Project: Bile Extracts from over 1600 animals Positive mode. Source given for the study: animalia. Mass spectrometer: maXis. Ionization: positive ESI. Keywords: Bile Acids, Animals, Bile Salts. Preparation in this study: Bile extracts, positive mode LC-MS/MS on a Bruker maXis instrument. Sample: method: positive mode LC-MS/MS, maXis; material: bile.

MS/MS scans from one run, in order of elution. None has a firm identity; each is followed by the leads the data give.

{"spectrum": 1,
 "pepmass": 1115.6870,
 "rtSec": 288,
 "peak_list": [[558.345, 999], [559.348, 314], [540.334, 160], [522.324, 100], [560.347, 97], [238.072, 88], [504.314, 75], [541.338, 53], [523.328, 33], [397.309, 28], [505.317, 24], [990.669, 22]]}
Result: Best ion formula, uncertain: C58H103N2O14S2+. Much of the strong signal is not assigned to this ion.

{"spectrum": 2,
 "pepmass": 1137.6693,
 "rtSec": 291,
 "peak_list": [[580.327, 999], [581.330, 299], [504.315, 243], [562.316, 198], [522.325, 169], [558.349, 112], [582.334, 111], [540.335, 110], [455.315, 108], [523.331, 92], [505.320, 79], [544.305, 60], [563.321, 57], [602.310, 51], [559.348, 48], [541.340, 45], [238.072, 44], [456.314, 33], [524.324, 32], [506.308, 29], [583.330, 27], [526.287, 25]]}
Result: Best ion formula, uncertain: C58H102N2NaO14S2+. Much of the strong signal is not assigned to this ion.

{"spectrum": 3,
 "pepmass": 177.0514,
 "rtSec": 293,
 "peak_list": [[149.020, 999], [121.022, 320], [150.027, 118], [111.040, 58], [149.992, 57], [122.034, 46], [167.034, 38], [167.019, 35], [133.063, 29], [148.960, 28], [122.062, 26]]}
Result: Precursor loses C2H4 to 149.020. Best ion formula, uncertain: C8H10NaO3+. This scan alone may not settle the call.

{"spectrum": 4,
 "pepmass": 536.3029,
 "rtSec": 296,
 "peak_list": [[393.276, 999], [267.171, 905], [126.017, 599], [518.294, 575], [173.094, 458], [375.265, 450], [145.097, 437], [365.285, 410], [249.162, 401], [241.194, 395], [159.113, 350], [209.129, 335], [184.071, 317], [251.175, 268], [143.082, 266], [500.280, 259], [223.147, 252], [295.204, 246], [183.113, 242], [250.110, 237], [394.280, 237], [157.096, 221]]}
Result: Precursor loses 2 H2O to 500.280. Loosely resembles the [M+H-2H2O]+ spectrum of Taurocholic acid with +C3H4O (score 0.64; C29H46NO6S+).

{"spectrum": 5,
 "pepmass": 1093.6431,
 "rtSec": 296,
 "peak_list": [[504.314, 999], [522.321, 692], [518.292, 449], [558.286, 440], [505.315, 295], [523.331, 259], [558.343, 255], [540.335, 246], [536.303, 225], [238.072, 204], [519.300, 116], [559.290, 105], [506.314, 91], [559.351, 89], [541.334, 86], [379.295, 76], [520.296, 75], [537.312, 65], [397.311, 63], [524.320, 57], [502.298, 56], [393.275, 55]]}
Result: The ion is C52H100N2NaO16P2+. This ion alone may not settle the call. Much of the strong signal is not assigned to this ion.

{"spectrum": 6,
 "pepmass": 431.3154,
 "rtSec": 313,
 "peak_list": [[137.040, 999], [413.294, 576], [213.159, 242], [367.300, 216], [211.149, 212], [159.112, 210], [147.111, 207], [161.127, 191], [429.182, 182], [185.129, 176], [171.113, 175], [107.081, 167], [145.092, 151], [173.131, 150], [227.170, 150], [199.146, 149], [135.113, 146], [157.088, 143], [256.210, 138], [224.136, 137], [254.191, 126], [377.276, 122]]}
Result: Fragments: 199.146 C15H19+, 185.129 C14H17+, 173.131 C13H17+. Best ion formula, uncertain: C27H43O4+. Much of the strong signal is not assigned to this ion.

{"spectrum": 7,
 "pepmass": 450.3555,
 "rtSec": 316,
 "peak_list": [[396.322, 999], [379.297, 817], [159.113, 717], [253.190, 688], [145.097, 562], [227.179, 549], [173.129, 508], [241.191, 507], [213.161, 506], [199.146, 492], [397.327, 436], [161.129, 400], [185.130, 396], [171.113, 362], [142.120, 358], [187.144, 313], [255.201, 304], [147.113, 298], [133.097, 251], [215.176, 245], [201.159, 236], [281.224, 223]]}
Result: Precursor loses 3 H2O to 396.322. Best ion formula, uncertain: C27H48NO4+. This ion alone may not settle the call.

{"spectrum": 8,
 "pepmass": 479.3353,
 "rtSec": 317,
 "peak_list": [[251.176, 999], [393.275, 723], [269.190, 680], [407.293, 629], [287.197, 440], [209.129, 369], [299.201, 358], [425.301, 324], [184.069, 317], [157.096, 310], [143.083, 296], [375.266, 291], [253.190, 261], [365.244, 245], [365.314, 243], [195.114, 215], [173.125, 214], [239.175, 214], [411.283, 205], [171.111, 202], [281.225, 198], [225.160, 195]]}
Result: Precursor loses 3 H2O to 425.301. Best ion formula, uncertain: C28H47O6+.

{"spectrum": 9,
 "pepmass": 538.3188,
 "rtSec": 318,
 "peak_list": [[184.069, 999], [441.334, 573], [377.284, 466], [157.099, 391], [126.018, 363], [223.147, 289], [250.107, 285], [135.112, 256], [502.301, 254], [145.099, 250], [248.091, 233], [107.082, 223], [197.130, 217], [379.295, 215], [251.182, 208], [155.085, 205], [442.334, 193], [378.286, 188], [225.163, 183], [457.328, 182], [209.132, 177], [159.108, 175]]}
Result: Best ion formula, uncertain: C29H48NO6S+. This scan alone may not settle the call.

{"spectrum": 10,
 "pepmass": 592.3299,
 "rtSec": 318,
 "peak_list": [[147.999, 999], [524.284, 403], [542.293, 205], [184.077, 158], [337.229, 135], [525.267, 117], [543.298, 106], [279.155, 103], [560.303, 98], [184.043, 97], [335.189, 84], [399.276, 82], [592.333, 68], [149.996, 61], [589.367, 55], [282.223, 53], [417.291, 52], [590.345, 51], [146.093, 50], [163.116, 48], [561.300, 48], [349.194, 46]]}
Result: Best ion formula, uncertain: C30H51NNaO7S+. This scan alone may not settle the call.

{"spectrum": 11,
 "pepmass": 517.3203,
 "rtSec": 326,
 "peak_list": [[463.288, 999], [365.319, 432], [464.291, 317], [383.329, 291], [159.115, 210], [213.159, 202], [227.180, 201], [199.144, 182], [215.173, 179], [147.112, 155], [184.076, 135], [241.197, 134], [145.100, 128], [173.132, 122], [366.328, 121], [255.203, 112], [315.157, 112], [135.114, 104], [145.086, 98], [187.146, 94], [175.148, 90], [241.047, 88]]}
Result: Precursor loses 3 H2O to 463.288. Fragment formulas: 383.329 C24H47OS+, 365.319 C24H45S+. Ion C27H49O7S+, likely [M+H]+ of C27H48O7S; structure open.
Possible structures for C27H48O7S [M+H]+ (probability): 0.13 CC(CCCC(C)C1CCC2C3C(O)CC4CC(O)CCC4(C)C3CC(O)C12C)COS(=O)(=O)O (in silico); 0.87 not listed

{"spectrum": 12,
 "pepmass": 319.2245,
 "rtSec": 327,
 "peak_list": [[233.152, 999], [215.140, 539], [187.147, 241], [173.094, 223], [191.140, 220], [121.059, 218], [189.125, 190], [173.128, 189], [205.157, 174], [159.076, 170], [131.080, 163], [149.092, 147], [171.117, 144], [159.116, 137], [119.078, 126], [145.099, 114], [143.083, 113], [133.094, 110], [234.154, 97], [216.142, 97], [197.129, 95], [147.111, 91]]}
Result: Ion C20H31O3+, likely [M+H]+ of C20H30O3; structure open. This scan alone may not settle the call.

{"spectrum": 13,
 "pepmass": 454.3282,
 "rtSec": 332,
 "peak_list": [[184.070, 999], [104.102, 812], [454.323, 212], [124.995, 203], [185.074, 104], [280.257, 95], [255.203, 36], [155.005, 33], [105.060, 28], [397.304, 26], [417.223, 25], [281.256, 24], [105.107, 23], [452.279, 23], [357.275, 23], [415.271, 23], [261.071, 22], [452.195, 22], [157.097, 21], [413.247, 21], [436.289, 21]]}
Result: Likely the lipid LPC O-14:0 (C22H48NO6P, [M+H]+).

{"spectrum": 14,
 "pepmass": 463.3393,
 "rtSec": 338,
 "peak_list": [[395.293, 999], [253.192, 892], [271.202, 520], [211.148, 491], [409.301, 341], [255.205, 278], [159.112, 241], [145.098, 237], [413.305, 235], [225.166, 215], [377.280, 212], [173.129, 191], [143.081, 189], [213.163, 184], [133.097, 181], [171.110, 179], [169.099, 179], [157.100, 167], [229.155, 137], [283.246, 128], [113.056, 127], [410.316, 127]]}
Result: Precursor loses 3 H2O to 409.301. Main product ions: 395.293 C27H39O2+, 253.192 C19H25+. Best ion formula, uncertain: C28H47O5+. Likely class: Steroids and steroid derivatives.

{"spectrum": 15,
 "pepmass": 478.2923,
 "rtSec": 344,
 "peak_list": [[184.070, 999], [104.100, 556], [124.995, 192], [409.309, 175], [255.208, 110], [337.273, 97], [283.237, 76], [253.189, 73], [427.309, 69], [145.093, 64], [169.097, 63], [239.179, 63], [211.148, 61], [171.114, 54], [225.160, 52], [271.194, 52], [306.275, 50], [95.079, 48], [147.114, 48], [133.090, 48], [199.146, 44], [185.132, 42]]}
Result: Fragments: 255.208 C19H27+, 184.070 C5H15NO4P+. Best ion formula, uncertain: C23H45NO7P+.

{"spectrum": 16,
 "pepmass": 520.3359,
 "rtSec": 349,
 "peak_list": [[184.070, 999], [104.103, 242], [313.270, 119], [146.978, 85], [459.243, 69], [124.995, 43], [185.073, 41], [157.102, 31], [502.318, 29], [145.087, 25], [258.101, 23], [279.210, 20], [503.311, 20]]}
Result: Tentatively the lipid LPC 18:2 (C26H50NO7P, [M+H]+).

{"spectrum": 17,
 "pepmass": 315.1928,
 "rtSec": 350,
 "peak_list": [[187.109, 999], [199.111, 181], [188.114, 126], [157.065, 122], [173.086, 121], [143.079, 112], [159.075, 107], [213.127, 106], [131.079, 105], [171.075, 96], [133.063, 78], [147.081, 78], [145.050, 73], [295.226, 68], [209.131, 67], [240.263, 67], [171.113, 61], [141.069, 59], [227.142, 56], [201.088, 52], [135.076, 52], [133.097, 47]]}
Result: Fragments: 213.127 C15H17O+, 199.111 C14H15O+, 187.109 C13H15O+. [M+H]+ of C20H26O3; a weak lead is CC(C)c1ccc2c(c1)C(=O)CC1C(C)(C(=O)O)CCCC21C or something close to it. Likely class: Prenol lipids.
Possible structures for C20H26O3 [M+H]+ (probability): 0.47 CC(C)c1ccc2c(c1)C(=O)CC1C(C)(C(=O)O)CCCC21C; 0.53 not listed

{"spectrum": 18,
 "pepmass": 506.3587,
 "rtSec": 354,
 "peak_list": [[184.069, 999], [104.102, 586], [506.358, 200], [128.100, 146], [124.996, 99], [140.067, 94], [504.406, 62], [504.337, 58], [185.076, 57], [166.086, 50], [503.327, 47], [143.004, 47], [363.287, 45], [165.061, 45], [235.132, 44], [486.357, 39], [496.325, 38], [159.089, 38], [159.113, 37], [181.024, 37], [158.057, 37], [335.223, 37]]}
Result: Main product ions: 363.287 C23H39O3+, 235.132 C14H19O3+, 166.086 C9H12NO2+. The ion is C26H53NO6P+. Much of the strong signal is not assigned to this ion.

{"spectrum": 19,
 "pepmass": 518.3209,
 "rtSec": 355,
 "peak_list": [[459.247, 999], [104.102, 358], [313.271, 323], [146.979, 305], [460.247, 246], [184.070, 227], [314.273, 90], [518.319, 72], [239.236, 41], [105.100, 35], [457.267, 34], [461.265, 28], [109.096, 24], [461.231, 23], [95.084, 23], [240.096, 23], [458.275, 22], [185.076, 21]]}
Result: Precursor loses C3H9N to 459.247. Main product ions: 459.247 C21H41NaO7P+, 313.271 C19H37O3+, 239.236 C16H31O+. Tentatively the lipid LPC 16:0 (C24H50NO7P, [M+Na]+).

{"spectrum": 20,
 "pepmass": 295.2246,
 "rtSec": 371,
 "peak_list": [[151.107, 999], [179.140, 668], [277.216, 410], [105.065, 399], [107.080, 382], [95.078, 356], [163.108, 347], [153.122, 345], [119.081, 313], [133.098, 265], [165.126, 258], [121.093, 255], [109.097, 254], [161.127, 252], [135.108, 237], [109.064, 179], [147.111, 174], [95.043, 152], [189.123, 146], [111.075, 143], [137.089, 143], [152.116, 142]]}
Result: The ion is C18H31O3+. This scan alone may not settle the call. Much of the strong signal is not assigned to this ion.

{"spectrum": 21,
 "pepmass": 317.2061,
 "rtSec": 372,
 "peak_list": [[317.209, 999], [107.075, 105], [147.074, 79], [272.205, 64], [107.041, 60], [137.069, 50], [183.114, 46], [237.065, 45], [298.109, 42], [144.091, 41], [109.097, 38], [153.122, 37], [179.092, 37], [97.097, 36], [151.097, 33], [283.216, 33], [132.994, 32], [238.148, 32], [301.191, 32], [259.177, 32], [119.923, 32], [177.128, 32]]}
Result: Best ion formula, uncertain: C18H30NaO3+. This ion alone may not settle the call.

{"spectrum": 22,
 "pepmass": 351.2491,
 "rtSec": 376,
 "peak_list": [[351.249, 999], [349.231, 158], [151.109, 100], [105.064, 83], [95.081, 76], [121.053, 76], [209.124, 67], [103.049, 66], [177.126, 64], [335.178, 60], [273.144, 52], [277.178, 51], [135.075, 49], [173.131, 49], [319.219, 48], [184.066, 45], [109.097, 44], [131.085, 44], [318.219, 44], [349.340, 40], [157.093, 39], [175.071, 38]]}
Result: Precursor loses CH4O to 319.219. Fragments with one fitting formula: 173.131 C13H17+, 105.064 C3H9N2O2+.
